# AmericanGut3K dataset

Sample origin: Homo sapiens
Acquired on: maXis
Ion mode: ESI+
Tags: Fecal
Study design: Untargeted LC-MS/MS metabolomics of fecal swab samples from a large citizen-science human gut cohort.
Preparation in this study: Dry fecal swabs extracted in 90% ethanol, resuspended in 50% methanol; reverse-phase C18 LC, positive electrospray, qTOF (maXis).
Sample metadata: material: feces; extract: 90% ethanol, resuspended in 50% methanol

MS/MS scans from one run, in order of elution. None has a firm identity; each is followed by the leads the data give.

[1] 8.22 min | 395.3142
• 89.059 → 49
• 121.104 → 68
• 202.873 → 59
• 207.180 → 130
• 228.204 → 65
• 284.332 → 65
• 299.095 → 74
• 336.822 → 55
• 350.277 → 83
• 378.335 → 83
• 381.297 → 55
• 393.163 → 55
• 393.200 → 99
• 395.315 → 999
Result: Tentative composition C24H43O4+. A better scan would help confirm this.

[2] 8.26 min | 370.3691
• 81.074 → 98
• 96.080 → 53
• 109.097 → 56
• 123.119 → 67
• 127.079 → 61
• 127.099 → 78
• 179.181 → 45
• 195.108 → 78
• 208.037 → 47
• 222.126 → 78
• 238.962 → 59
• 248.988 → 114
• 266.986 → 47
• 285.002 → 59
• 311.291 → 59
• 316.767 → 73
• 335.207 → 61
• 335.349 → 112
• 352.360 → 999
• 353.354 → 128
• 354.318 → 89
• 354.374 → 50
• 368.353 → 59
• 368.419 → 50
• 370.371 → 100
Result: Tentative composition C23H48NO2+.

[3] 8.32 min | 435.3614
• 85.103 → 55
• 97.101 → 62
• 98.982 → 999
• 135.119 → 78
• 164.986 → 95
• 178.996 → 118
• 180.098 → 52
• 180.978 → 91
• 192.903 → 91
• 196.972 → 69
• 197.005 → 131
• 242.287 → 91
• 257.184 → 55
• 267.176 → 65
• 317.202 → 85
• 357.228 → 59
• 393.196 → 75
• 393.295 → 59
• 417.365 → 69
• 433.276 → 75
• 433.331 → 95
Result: Ion formula C24H52O4P+; adduct and structure open. A better scan would help confirm this. Much of the strong signal is not assigned to this ion.

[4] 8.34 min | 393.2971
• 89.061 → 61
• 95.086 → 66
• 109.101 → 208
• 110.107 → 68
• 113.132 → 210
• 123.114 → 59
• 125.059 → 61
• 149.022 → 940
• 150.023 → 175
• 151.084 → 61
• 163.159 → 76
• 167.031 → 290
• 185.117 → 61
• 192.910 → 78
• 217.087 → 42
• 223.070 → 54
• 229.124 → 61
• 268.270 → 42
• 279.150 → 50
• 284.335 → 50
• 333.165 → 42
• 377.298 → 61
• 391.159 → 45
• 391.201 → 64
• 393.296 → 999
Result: Tentative composition C22H42NaO4+.

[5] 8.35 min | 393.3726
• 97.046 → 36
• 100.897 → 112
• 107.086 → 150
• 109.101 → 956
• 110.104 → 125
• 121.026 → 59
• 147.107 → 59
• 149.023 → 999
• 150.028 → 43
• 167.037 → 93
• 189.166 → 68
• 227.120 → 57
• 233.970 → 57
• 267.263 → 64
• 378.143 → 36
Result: Tentative composition C26H49O2+. A better scan would help confirm this.

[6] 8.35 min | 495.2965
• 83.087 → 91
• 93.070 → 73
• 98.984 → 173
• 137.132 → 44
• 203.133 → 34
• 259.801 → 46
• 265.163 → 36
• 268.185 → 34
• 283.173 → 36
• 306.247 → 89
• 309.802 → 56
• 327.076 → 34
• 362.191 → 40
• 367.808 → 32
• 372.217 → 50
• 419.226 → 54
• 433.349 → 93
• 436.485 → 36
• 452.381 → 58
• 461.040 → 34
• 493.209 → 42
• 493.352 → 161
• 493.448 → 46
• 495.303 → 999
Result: Tentative composition C29H45NaO3P+. This ion alone may not settle the call.

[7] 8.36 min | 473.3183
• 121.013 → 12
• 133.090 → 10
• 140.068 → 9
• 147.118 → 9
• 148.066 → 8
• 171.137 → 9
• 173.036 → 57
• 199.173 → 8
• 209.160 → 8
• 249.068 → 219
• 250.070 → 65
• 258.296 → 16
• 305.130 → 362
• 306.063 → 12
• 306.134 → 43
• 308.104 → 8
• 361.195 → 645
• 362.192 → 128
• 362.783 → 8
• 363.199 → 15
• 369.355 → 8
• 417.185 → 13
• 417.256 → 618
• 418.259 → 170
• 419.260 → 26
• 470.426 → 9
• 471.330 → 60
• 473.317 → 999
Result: Tentative composition C31H41N2O2+. A better scan would help confirm this.

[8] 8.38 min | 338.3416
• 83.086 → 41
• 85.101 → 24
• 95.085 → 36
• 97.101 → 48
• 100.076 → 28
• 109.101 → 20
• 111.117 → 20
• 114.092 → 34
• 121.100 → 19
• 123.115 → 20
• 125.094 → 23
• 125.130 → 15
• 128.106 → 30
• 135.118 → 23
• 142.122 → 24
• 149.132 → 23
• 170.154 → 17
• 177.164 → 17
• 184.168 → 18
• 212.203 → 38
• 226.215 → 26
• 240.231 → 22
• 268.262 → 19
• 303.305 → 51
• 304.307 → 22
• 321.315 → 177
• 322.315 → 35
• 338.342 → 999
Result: A weak lead: FA 22:1 amide, C22H43NO, [M+H]+.
Assigned peaks: 83.086: C6H11+; 85.101: C6H13+; 95.085: C7H11+; 97.101: C7H13+; 100.076: C5H10NO+; 109.101: C8H13+; 111.117: C8H15+; 114.092: C6H12NO+; 121.100: C9H13+; 142.122: C8H16NO+; 149.132: C11H17+; 170.154: C10H20NO+; 177.164: C13H21+; 184.168: C11H22NO+; 226.215: C14H28NO+; 240.231: C15H30NO+; 268.262: C17H34NO+; 303.305: C22H39+; 321.315: C22H41O+; 338.342: precursor

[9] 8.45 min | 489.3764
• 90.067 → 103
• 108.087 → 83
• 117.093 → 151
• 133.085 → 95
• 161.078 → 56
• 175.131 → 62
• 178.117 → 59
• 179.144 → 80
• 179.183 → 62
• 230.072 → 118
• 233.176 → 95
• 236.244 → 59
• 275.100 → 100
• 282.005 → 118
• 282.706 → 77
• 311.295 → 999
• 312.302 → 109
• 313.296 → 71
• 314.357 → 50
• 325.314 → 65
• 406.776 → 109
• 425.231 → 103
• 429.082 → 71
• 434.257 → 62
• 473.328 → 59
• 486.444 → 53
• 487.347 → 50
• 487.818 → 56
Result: Ion formula C27H53O7+; adduct and structure open. A better scan would help confirm this.
Assigned peaks: 179.144: C12H19O+; 233.176: C12H25O4+; 311.295: C20H39O2+

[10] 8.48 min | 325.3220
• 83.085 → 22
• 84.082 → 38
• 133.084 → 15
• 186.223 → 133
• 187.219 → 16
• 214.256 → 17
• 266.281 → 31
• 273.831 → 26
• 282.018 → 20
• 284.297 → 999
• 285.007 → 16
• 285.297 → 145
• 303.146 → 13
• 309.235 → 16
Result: Tentative composition C20H41N2O+. A better scan would help confirm this.

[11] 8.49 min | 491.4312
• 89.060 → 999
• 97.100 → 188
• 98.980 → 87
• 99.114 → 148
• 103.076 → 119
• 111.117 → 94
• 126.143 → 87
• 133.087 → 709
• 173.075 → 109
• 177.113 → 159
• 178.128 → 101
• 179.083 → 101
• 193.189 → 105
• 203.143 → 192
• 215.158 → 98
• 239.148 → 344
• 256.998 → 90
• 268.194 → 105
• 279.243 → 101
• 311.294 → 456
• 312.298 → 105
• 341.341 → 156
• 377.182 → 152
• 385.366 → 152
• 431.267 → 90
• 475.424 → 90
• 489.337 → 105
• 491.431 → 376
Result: Likely formula C28H58O6 ([M+H]+, ion C28H59O6+).

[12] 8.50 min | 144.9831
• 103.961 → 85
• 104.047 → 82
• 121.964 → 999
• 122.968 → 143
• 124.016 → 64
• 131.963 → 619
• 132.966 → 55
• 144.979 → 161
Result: Reads as inorganic or metal-containing ion.

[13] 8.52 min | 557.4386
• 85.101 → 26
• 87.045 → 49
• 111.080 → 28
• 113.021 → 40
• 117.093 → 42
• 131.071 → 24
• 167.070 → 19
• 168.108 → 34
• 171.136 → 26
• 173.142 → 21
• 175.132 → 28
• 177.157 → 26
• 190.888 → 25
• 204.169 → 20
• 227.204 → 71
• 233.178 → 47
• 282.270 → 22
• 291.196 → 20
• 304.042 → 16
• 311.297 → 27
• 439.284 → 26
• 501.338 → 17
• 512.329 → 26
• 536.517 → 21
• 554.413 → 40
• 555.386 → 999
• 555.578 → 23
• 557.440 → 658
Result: Tentative composition C30H62NaO7+. This ion alone may not settle the call. Much of the strong signal is not assigned to this ion.

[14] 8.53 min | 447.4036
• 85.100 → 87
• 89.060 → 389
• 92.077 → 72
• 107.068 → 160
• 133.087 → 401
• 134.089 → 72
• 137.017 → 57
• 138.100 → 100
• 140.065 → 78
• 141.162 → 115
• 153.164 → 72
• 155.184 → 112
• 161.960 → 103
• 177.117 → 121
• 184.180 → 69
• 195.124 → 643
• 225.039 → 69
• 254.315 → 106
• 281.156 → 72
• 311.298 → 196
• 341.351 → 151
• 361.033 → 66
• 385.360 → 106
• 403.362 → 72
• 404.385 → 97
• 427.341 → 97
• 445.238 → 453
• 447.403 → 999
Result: Ion formula C26H55O5+; adduct and structure open. A better scan would help confirm this.

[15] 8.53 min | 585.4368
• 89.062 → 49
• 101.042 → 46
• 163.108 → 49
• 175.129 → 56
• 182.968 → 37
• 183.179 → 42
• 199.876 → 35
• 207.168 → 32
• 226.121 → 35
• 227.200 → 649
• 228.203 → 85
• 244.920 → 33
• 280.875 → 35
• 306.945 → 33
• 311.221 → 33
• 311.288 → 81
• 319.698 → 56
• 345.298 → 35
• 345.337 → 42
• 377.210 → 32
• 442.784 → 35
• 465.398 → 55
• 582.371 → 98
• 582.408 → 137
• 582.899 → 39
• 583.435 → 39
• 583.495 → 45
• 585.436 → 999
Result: Tentative composition C33H61O8+. A better scan would help confirm this.
Assigned peaks: 227.200: C14H27O2+; 311.221: C18H31O4+; 345.298: C20H41O4+; 345.337: C21H45O3+; 585.436: precursor

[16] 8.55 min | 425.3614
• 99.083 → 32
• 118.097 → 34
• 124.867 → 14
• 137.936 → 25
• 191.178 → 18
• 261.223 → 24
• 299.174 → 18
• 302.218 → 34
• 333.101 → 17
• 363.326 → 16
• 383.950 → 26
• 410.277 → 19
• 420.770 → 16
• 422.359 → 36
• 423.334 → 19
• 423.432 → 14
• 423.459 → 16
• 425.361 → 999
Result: Tentative composition C26H49O4+. A better scan would help confirm this.

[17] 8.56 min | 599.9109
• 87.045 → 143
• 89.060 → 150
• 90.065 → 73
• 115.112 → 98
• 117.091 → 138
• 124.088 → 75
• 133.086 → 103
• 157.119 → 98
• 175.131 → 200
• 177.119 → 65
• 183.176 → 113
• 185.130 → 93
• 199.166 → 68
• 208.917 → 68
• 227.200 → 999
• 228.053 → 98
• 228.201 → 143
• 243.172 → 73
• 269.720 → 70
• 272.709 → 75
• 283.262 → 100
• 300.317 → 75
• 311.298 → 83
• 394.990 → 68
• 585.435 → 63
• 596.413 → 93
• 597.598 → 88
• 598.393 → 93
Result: By mass alone: 117.091 C6H13O2+, 115.112 C7H15O+, 89.060 C4H9O2+, 87.045 C4H7O2+. Formula: undetermined. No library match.

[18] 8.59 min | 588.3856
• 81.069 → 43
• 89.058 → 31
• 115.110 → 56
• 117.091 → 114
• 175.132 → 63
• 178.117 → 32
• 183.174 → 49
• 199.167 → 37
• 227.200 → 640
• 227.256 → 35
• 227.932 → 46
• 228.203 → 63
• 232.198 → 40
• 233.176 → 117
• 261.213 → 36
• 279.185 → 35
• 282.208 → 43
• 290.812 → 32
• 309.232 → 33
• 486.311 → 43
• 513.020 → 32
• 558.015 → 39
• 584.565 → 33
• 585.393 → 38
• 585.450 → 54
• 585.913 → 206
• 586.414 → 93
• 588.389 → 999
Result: By mass alone: 117.091 C6H13O2+, 81.069 C6H9+. Formula: undetermined. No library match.

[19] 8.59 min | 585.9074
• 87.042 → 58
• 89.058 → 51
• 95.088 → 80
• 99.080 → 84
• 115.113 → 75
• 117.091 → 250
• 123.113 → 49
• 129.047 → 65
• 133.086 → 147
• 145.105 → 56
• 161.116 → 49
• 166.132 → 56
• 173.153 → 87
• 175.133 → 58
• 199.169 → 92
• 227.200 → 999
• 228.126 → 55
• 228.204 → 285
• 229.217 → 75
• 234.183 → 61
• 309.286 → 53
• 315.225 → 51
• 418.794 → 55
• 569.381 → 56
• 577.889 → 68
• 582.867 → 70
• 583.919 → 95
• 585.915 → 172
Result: By mass alone: 117.091 C6H13O2+. Formula: undetermined. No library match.
